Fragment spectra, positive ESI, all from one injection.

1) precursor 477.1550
[441.1334, 13] [C27H21O6+ (loss of 2 H2O)]
[430.0977, 6]
[424.1224, 31]
[423.1250, 100] [C27H19O5+ (loss of 3 H2O)]
[414.1460, 13]
[413.1363, 27]
[405.1044, 8]
[397.1324, 6] [C22H21O7+ (loss of C5H4O)]
[396.1310, 9]
[395.1298, 15] [C26H19O4+ (loss of CH6O4)]
[385.1743, 6]
[381.1194, 11]
[371.1279, 7] [C24H19O4+]
[367.1288, 9]
[353.1192, 6] [C24H17O3+]
[345.1636, 7]
[251.0711, 7] [C16H11O3+]
[137.0618, 6] [C8H9O2+]
Ion C27H25O8+, likely [M+H]+ of C27H24O8; structure open. tR 3.9 min.

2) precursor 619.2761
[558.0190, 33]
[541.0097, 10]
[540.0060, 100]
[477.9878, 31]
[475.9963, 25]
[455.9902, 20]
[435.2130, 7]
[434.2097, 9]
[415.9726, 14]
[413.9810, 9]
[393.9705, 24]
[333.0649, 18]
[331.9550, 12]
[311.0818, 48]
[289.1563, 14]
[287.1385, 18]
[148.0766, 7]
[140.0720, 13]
Composition C33H39N4O8+; not identified further. This scan alone may not settle the call. Much of the strong signal is not assigned to this ion. tR 3.9 min.

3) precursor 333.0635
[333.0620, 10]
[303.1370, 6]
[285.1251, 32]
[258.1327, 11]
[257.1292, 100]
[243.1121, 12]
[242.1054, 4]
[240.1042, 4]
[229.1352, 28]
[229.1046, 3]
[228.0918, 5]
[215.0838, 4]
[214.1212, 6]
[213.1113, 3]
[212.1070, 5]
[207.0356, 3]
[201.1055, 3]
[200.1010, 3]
Composition C12H14N4NaO4S+; not identified further. Another ion of the same compound would help confirm this. Much of the strong signal is not assigned to this ion. tR 3.9 min.

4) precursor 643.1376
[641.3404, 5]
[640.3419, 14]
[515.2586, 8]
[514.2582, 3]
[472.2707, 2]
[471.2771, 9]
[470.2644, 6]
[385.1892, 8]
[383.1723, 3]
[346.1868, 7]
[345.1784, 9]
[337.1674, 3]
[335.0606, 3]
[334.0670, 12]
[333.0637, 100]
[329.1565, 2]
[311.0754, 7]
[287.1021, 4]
Likely Sulfadimethoxine, COc1cc(NS(=O)(=O)c2ccc(N)cc2)nc(OC)n1 (C12H14N4O4S, [2M+Na]+). Class: Benzene and substituted derivatives. Another ion of the same compound would help confirm this. tR 3.9 min.

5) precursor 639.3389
[639.3382, 100] [precursor]
[637.3270, 4]
[516.2560, 5]
[515.2567, 19]
[514.2551, 55] [C27H36N3O7+]
[472.2763, 3]
[471.2687, 25]
[470.2653, 89]
[468.2157, 7] [C25H30N3O6+]
[346.1895, 14] [C16H28NO7+]
[345.1817, 75]
[344.1727, 14] [C16H26NO7+]
[333.0630, 14]
[327.1422, 3]
[208.0969, 6] [C11H14NO3+]
[180.1014, 5]
[166.0880, 5] [C9H12NO2+]
[126.0938, 3]
Best ion formula, uncertain: C34H47N4O8+. tR 3.9 min.

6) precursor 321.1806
[275.1748, 8] [C16H23N2O2+ (loss of CH2O2)]
[261.1570, 5]
[233.1655, 8] [C14H21N2O+ (loss of C3H4O3)]
[196.0968, 22] [C10H14NO3+]
[178.0868, 32] [C10H12NO2+]
[169.1049, 5]
[168.1030, 68] [C9H14NO2+]
[150.0927, 100] [C9H12NO+]
[137.0793, 6]
[137.0611, 5] [C8H9O2+]
[136.0766, 58] [C8H10NO+]
[134.0981, 6] [C9H12N+]
[126.0916, 24] [C7H12NO+]
[123.0440, 10]
[122.0975, 5] [C8H12N+]
[109.0850, 7]
[108.0818, 68] [C7H10N+]
[83.0866, 11] [C6H11+]
Ion C17H25N2O4+, likely [M+H]+ of C17H24N2O4; structure open. tR 4.0 min.

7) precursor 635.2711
[573.2745, 4] [C32H37N4O6+ (loss of CH2O3)]
[476.1804, 3]
[433.2002, 6]
[313.1186, 4]
[306.1530, 17]
[305.1502, 92] [C16H21N2O4+]
[304.1412, 6]
[303.1351, 15] [C16H19N2O4+]
[288.1434, 20]
[287.1399, 100] [C16H19N2O3+]
[286.1336, 4] [C19H16N3+]
[261.1233, 4]
[257.1268, 4]
[245.1293, 10] [C14H17N2O2+]
[244.1211, 3]
[208.0978, 4] [C11H14NO3+]
[148.0763, 5] [C9H10NO+]
[140.0719, 9] [C7H10NO2+]
Ion C33H39N4O9+, likely [M+H]+ of C33H38N4O9; structure open. Class: Tetrapyrroles and derivatives. tR 4.0 min.

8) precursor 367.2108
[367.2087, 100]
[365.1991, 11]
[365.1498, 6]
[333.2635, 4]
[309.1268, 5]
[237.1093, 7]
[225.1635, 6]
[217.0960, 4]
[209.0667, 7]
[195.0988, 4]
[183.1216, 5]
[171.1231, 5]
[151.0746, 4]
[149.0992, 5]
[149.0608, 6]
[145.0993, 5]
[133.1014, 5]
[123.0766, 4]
Best ion formula, uncertain: C18H32NaO6+. This scan alone may not settle the call. tR 4.1 min.

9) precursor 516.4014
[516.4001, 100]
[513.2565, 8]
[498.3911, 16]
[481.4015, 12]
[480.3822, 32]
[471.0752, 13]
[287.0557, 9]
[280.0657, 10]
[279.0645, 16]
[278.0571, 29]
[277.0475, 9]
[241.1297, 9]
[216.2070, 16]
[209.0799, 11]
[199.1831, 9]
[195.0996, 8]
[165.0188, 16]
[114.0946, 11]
Best ion formula, uncertain: C27H54N3O6+. This scan alone may not settle the call. tR 4.1 min.

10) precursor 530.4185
[530.4178, 100] [precursor]
[528.4048, 7]
[513.4124, 3]
[512.4075, 22] [C28H54N3O5+ (loss of H2O)]
[495.3964, 9]
[494.3975, 24] [C28H52N3O4+ (loss of 2 H2O)]
[457.3636, 3] [C25H49N2O5+ (loss of C3H7NO)]
[421.3477, 4] [C25H45N2O3+]
[272.2342, 7] [C14H30N3O2+]
[271.1093, 4]
[256.2066, 6] [C18H26N+]
[230.2247, 12] [C12H28N3O+]
[213.1977, 7] [C12H25N2O+]
[199.1810, 3] [C11H23N2O+]
[140.1434, 4] [C9H18N+]
[128.1072, 18] [C7H14NO+]
[86.0986, 4]
[86.0626, 3]
Ion C28H56N3O6+, likely [M+H]+ of C28H55N3O6; structure open. This scan alone may not settle the call. tR 4.2 min.

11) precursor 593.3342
[593.3318, 47] [precursor]
[472.2755, 2]
[471.2672, 5]
[470.2636, 30] [C26H36N3O5+]
[469.2575, 19] [C28H37O6+]
[468.2501, 26] [C26H34N3O5+]
[453.2201, 2]
[452.2193, 6] [C25H30N3O5+]
[434.2065, 2]
[346.1837, 5]
[345.1783, 34]
[344.1731, 100]
[343.1657, 46]
[325.1564, 3]
[303.1730, 2]
[287.1665, 1]
[271.1440, 1]
[180.1032, 1]
Ion C33H45N4O6+, likely [M+H]+ of C33H44N4O6; structure open. Class: Tetrapyrroles and derivatives. tR 4.2 min.
Candidates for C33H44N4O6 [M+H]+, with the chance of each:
CCC1=C(C)C(=O)NC1CC1=NC(=Cc2[nH]c(CC3NC(=O)C(CC)C3C)c(C)c2CCC(=O)O)C(CCC(=O)O)=C1C (in silico) (0.12)
CCC=C(C)C(Cc1[nH]c(C=C2N=C(CC3NC(=O)C(C)=C3CC)C(C)=C2CCC(=O)O)c(CCC(=O)O)c1C)NC=O (0.04)
other (0.84)

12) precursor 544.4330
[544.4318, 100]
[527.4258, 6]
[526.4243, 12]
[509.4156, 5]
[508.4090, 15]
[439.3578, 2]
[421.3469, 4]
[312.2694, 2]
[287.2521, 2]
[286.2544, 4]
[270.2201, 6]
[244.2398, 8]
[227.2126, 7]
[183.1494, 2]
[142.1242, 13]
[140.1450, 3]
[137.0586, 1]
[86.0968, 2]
Precursor loses H2O to 526.4243. Low-mass fragments fit 140.1450 C9H18N+, 86.0968 C5H12N+. Formula: undetermined. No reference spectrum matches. tR 4.3 min.

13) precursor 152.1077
[152.1075, 22] [precursor]
[138.0897, 7]
[137.0844, 37]
[136.0761, 100] [C8H10NO+ (loss of CH4)]
[124.1123, 5] [C8H14N+ (loss of CO)]
[123.0674, 5]
[122.0610, 14] [C7H8NO+ (loss of C2H6)]
[122.0352, 4]
[109.0870, 13]
[108.0811, 37] [C7H10N+ (loss of C2H4O)]
[106.0655, 8] [C7H8N+ (loss of C2H6O)]
[96.0825, 11] [C6H10N+ (loss of C3H4O)]
[95.0725, 23]
[94.0661, 75] [C6H8N+ (loss of C3H6O)]
[93.0582, 8]
[91.0543, 11] [C7H7+ (loss of C2H7NO)]
[81.0579, 6]
[80.0503, 16] [C5H6N+ (loss of C4H8O)]
Ion C9H14NO+, likely [M+H]+ of C9H13NO; structure open. Class: Pyridines and derivatives. tR 4.4 min.

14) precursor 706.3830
[706.3836, 100] [precursor]
[704.3622, 4]
[583.3092, 3]
[582.3038, 7]
[581.2970, 20]
[579.2804, 2]
[456.2123, 4]
[439.1884, 8]
[355.0822, 2]
[343.1655, 3]
[333.1253, 2]
[331.0774, 4]
[329.0636, 2]
[303.1303, 2]
[289.1198, 4]
[161.0607, 2] [C10H9O2+]
[149.0608, 2] [C9H9O2+]
[123.0423, 2]
Best ion formula, uncertain: C36H53N5NaO8+. tR 4.4 min.
Candidates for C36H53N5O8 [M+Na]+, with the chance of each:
CC1CCCCOC(CN(C)C(=O)NC2CCCCC2)C(C)CN(C(C)CO)C(=O)c2cc(NC(=O)Nc3ccc(O)c(O)c3)ccc2O1 (in silico) (0.13)
other (0.87)

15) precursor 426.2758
[426.2753, 52] [precursor]
[303.1714, 5] [C17H23N2O3+]
[302.1959, 27]
[301.1918, 100] [C18H25N2O2+]
[300.1851, 12]
[286.1656, 2]
[285.1642, 2]
[284.1637, 2]
[273.1558, 3]
[272.1532, 12]
[241.1711, 2]
[227.1584, 2]
[180.1036, 3]
[150.0939, 3]
[136.1125, 2]
[126.0924, 5] [C7H12NO+]
[122.0975, 9] [C8H12N+]
[83.0855, 3]
Best ion formula, uncertain: C25H36N3O3+. tR 4.5 min.

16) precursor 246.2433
[246.2430, 100] [precursor]
[244.2069, 6]
[229.2336, 6]
[228.2329, 19] [C14H30NO+ (loss of H2O)]
[202.2165, 2] [C12H28NO+ (loss of C2H4O)]
[189.0488, 2]
[184.2044, 2]
[160.0628, 3]
[157.0160, 2]
[148.0880, 3]
[143.0037, 2]
[124.0867, 5]
[121.0650, 2]
[106.0866, 11] [C4H12NO2+]
[94.0766, 2]
[88.0758, 15] [C4H10NO+]
[85.0999, 2]
[70.0672, 8]
Ion C14H32NO2+, likely [M+H]+ of C14H31NO2; structure open. This scan alone may not settle the call. tR 4.6 min.
Candidates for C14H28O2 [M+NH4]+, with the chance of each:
Myristic acid, CCCCCCCCCCCCCC(=O)O (0.16)
other (0.84)

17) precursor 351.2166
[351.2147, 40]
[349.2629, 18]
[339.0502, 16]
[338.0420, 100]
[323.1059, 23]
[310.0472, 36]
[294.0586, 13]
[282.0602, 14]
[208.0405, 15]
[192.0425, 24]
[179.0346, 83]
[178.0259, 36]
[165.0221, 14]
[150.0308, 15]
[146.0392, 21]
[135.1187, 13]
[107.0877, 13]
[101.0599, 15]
Best ion formula, uncertain: C20H31O5+. Much of the strong signal is not assigned to this ion. tR 4.6 min.

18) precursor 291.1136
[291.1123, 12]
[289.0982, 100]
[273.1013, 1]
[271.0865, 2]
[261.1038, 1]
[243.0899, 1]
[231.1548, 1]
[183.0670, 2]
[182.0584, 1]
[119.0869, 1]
Best ion formula, uncertain: C18H15N2O2+. tR 4.6 min.

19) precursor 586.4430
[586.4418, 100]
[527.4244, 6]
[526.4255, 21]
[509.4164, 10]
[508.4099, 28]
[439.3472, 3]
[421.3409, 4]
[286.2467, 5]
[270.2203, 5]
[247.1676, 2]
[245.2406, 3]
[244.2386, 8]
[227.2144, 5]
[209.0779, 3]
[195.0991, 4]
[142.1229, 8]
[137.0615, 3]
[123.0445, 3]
Precursor loses C2H4O2 to 526.4255. Formula candidates: C31H60N3O7+, score 0.18. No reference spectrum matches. tR 4.7 min.

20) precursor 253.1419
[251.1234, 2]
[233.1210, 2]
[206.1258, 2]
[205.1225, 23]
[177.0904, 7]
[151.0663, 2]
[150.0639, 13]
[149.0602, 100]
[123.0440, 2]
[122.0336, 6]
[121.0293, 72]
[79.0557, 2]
Composition C12H22NaO4+; not identified further. Another ion of the same compound would help confirm this. tR 4.8 min.

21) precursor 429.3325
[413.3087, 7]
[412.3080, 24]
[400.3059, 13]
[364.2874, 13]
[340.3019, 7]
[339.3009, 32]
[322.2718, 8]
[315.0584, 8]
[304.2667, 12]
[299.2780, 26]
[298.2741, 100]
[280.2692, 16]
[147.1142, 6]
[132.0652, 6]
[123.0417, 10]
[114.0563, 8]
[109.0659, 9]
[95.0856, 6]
Precursor loses NH3 to 412.3080. Formula candidates: C23H45N2O5+, score 0.84. If C23H45N2O5+: peaks explained: 412.3080 C23H42NO5+, 400.3059 C22H42NO5+, 364.2874 C22H38NO3+, 339.3009 C20H39N2O2+, 304.2667 C20H34NO+, 298.2741 C18H36NO2+, 147.1142 C6H15N2O2+, 132.0652 C5H10NO3+, 114.0563 C5H8NO2+, 109.0659 C7H9O+, 95.0856 C7H11+. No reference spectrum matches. tR 5.1 min.

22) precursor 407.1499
[405.2286, 2]
[349.1913, 2]
[301.1082, 4]
[285.1183, 2]
[271.0967, 6] [C16H15O4+]
[253.0975, 2]
[191.0713, 2]
[179.0707, 5] [C10H11O3+]
[177.0580, 2]
[166.0580, 4]
[165.0551, 61] [C9H9O3+]
[149.0605, 6] [C9H9O2+]
[147.0415, 2]
[124.0488, 4]
[123.0453, 36]
[121.0997, 2]
[108.0542, 11]
[107.0502, 100] [C7H7O+]
Ion C24H23O6+, likely [M+H]+ of C24H22O6; structure open. tR 5.1 min.

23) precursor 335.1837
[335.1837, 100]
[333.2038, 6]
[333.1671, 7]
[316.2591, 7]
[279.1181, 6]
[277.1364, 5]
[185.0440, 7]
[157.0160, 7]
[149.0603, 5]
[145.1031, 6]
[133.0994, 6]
Best ion formula, uncertain: C17H28NaO5+. This scan alone may not settle the call. tR 5.3 min.

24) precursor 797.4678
[442.3730, 28]
[441.3716, 80] [C30H49O2+]
[425.3691, 14]
[424.3613, 26]
[423.3645, 100] [C30H47O+]
[405.3521, 25] [C30H45+]
[383.3301, 19] [C27H43O+]
[287.2390, 14] [C20H31O+]
[247.2081, 31] [C17H27O+]
[233.1896, 20] [C16H25O+]
[221.1906, 29] [C15H25O+]
[217.1968, 20] [C16H25+]
[203.1806, 41] [C15H23+]
[177.1655, 22] [C13H21+]
[177.0435, 13]
[175.1495, 15] [C13H19+]
[159.0310, 23] [C6H7O5+]
[141.0183, 55] [C6H5O4+]
Tentatively Soyasaponin III, CC1(C)CC(O)C2(C)CCC3(C)C(=CCC4C5(C)CCC(OC6OC(C(=O)O)C(O)C(O)C6OC6OC(CO)C(O)C(O)C6O)C(C)(CO)C5CCC43C)C2C1 or a related isomer (C42H68O14, [M+H]+). Class: Prenol lipids. tR 5.4 min.
Candidates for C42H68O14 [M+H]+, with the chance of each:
Soyasaponin III, CC1(C)CC(O)C2(C)CCC3(C)C(=CCC4C5(C)CCC(OC6OC(C(=O)O)C(O)C(O)C6OC6OC(CO)C(O)C(O)C6O)C(C)(CO)C5CCC43C)C2C1 (0.66)
CC1(C)CC2C3=CCC4C5(C)CCC(OC6OC(C(=O)O)C(O)C(O)C6OC6OC(CO)C(O)C(O)C6O)C(C)(CO)C5CCC4(C)C3(C)CCC2(C)CC1O (0.07)
other (0.27)

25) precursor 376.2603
[376.2601, 100] [precursor]
[358.2494, 3] [C21H32N3O2+ (loss of H2O)]
[303.1911, 7]
[302.1870, 28] [C17H24N3O2+ (loss of C4H10O)]
[294.1885, 3]
[293.1877, 20] [C16H25N2O3+ (loss of C5H9N)]
[292.2033, 23] [C16H26N3O2+ (piece *Nc1cc(NC(=O)C(C)(C)C)cc(NC(=O)C(C)(C)C)c1)]
[276.1801, 2]
[275.1773, 10] [C16H23N2O2+ (piece *c1cc(NC(=O)C(C)(C)C)cc(NC(=O)C(C)(C)C)c1)]
[274.1948, 2]
[219.1165, 2]
[218.1300, 7] [C12H16N3O+]
[210.1289, 1]
[209.1293, 19] [C11H17N2O2+]
[208.1443, 4] [C11H18N3O+]
[191.1204, 1] [C11H15N2O+]
[126.0562, 2] [C6H8NO2+]
[125.0717, 3] [C6H9N2O+]
Likely CC(C)(C)C(=O)Nc1cc(NC(=O)C(C)(C)C)cc(NC(=O)C(C)(C)C)c1 (C21H33N3O3, [M+H]+). Class: Benzene and substituted derivatives. tR 5.5 min.
Candidates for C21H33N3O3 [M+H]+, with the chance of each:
CC(C)(C)C(=O)Nc1cc(NC(=O)C(C)(C)C)cc(NC(=O)C(C)(C)C)c1 (0.71)
other (0.29)

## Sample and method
Sample origin: Ceratotherium simum simum
Mass spectrometer: maXis
Study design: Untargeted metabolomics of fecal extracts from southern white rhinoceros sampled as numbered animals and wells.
Sample metadata: method: C18 RP-UHPLC, positive mode, Bruker maXis Impact; extract: methanol; material: feces
Title: SD Zoo - TheWilds - Maxis
